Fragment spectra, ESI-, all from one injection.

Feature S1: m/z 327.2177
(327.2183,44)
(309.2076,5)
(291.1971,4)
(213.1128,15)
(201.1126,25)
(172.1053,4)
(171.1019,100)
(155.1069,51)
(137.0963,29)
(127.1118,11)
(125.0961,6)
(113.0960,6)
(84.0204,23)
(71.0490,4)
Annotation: Ion formula probably C18H31O5-. The call may need more than this one scan. Energy setting: 27.5.

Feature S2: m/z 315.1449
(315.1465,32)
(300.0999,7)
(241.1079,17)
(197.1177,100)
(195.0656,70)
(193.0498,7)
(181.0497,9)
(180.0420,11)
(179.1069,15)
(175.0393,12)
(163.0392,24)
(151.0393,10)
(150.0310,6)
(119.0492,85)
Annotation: Composition C15H23O7-; not identified further. Energy setting: 27.5.

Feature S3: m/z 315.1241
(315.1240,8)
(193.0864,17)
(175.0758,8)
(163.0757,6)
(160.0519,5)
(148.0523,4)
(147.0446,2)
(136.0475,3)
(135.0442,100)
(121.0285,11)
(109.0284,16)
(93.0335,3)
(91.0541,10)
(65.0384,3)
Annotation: Likely formula C18H20O5 ([M-H]-, ion C18H19O5-). Energy setting: 27.5.

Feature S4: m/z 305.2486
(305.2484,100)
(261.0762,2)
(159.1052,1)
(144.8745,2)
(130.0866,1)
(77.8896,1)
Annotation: Ion formula probably C20H33O2-. Energy setting: 27.5.

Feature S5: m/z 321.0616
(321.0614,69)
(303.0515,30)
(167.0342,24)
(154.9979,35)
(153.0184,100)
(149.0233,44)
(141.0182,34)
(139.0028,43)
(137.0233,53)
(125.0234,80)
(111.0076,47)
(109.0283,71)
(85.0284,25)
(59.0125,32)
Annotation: Likely formula C15H14O8 ([M-H]-, ion C15H13O8-). Energy setting: 27.5.

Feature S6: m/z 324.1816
(324.1816,100) = precursor
(306.1707,5) = C17H24NO4-
(280.1920,6) = C16H26NO3-
(263.1843,3)
(262.1813,43) = C16H24NO2-
(208.1339,26) = C12H18NO2-
(205.0859,3)
(190.1230,14)
(164.1436,21)
(162.1279,4)
(149.0602,5) = C9H9O2-
(135.0442,6)
(119.0492,14)
(93.0334,3)
Annotation: Likely formula C17H27NO5 ([M-H]-, ion C17H26NO5-). Energy setting: 27.5.

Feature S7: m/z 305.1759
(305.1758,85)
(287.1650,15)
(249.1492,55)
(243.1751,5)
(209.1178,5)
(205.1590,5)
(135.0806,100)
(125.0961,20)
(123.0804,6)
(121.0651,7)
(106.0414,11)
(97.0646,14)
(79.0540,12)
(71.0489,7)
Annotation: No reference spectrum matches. No confident formula. Precursor loses H2O to 287.1650. Small ions: 106.0414 C5H4N3-. Energy setting: 27.5.

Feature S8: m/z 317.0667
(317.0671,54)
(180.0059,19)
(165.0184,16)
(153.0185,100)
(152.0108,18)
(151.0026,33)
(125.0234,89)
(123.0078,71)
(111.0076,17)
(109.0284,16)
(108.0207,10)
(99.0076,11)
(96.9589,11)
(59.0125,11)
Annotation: Composition C16H13O7-; not identified further. Energy setting: 27.5.

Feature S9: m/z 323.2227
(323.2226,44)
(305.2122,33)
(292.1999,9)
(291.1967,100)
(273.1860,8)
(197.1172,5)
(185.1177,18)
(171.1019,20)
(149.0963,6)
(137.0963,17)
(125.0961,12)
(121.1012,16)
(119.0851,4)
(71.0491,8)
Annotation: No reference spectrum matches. Tentative formulas, best first: C19H31O4-, score 0.93. The first would be C19H32O4 as [M-H]-. If C19H31O4-: peaks explained: 305.2122 C19H29O3-, 291.1967 C18H27O3-, 273.1860 C18H25O2-, 185.1177 C10H17O3-. Precursor loses H2O to 305.2122, CH4O to 291.1967. Energy setting: 27.5.

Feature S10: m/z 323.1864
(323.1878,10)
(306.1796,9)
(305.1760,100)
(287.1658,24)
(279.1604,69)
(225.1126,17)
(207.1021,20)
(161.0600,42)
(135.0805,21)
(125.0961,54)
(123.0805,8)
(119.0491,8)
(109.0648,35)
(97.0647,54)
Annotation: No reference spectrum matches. No confident formula. Precursor loses H2O to 305.1760, 2 H2O to 287.1658. Energy setting: 27.5.

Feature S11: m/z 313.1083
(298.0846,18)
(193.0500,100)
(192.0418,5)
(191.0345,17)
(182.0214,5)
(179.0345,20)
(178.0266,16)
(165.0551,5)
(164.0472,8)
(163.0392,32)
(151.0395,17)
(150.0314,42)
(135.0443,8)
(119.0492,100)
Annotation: Likely formula C18H18O5 ([M-H]-, ion C18H17O5-). Energy setting: 27.5.

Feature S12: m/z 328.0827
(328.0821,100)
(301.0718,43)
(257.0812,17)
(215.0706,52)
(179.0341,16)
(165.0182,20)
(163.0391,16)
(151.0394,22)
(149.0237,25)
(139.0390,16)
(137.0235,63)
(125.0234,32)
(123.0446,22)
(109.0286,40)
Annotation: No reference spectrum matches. No confident formula. Precursor loses HCN to 301.0718. Energy setting: 27.5.

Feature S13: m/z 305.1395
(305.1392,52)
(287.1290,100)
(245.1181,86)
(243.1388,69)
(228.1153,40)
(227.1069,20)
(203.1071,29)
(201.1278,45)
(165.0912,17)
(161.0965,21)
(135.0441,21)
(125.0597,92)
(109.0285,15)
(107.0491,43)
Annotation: Composition C17H21O5-; not identified further. Energy setting: 27.5.

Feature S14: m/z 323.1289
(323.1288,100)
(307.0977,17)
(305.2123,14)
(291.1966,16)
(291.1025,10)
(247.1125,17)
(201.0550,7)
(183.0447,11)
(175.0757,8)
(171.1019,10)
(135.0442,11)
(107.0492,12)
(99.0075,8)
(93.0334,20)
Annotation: Composition C20H19O4-; not identified further. Energy setting: 27.5.

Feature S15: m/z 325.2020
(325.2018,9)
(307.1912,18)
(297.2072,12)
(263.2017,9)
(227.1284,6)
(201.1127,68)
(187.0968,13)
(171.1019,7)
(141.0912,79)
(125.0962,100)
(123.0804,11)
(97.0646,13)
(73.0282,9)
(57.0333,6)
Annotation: Likely formula C18H30O5 ([M-H]-, ion C18H29O5-). Energy setting: 27.5.

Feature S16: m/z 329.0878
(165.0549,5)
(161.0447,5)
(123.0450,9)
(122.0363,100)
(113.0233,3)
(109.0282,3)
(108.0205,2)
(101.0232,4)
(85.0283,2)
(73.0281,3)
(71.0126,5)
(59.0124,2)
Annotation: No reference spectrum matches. No confident formula. Small ions: 123.0450 C7H7O2-, 122.0363 C5H4N3O-. Energy setting: 27.5.

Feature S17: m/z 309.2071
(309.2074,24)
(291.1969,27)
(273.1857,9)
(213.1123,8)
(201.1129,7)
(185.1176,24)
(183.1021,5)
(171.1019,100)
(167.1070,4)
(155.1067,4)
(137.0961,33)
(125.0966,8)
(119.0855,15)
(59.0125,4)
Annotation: Ion formula probably C18H29O4-. The call may need more than this one scan. Energy setting: 27.5.

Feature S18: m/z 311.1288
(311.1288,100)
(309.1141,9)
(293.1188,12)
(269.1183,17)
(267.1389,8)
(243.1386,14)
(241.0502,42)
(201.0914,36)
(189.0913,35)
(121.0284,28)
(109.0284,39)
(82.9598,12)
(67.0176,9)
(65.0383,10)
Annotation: Likely formula C19H20O4 ([M-H]-, ion C19H19O4-). Energy setting: 27.5.

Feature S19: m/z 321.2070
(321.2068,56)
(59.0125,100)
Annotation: Likely formula C19H30O4 ([M-H]-, ion C19H29O4-). Energy setting: 27.5.

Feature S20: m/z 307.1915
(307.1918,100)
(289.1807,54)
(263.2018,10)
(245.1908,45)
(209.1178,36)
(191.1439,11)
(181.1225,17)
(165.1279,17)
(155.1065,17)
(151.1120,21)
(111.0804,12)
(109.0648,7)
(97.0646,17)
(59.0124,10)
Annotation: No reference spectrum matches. No confident formula. Precursor loses H2O to 289.1807, CO2 to 263.2018. Energy setting: 27.5.

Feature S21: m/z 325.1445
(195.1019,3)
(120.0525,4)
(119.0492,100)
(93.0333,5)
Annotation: Likely formula C20H22O4 ([M-H]-, ion C20H21O4-). Energy setting: 27.5.

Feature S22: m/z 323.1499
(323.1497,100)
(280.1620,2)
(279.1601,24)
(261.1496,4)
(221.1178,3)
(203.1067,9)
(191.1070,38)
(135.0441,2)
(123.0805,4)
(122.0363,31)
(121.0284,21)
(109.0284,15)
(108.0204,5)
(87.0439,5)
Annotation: Likely formula C17H24O6 ([M-H]-, ion C17H23O6-). Energy setting: 27.5.

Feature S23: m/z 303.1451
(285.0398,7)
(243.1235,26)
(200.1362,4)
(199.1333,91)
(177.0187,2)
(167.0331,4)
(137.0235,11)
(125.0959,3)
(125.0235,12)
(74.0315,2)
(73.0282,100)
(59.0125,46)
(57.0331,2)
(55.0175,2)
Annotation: Ion formula probably C14H23O7-. Energy setting: 27.5.

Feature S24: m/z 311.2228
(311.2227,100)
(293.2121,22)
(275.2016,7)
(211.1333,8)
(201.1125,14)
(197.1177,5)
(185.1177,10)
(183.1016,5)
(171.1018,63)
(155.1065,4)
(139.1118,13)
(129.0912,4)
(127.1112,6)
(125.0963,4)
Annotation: Ion formula probably C18H31O4-. The call may need more than this one scan. Energy setting: 27.5.

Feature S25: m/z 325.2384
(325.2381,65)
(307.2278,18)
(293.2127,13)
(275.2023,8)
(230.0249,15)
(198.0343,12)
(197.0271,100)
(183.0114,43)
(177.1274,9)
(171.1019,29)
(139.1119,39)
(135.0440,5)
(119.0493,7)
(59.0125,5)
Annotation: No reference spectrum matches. No confident formula. Precursor loses H2O to 307.2278, CH4O to 293.2127. Energy setting: 27.5.

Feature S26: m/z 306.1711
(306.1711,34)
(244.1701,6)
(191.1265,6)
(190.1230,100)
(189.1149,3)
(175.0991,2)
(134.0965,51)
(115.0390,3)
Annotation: Likely formula C17H25NO4 ([M-H]-, ion C17H24NO4-). Energy setting: 27.5.

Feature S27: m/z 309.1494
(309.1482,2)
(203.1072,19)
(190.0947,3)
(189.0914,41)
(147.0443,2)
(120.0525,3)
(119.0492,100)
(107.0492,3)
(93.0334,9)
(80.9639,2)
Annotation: Composition C20H21O3-; not identified further. Energy setting: 27.5.

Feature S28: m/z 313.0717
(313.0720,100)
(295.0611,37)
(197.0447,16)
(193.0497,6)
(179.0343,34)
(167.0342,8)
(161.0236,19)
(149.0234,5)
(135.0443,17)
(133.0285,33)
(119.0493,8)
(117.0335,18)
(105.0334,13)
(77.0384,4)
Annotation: Likely formula C17H14O6 ([M-H]-, ion C17H13O6-). Energy setting: 27.5.

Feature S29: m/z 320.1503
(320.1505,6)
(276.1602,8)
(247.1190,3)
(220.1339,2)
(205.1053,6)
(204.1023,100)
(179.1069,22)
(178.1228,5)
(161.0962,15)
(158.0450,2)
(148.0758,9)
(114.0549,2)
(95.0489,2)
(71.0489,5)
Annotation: Ion formula probably C17H22NO5-. Energy setting: 27.5.

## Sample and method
Study organism: Artocarpus heterophyllus
MS platform: Q Exactive
Dataset: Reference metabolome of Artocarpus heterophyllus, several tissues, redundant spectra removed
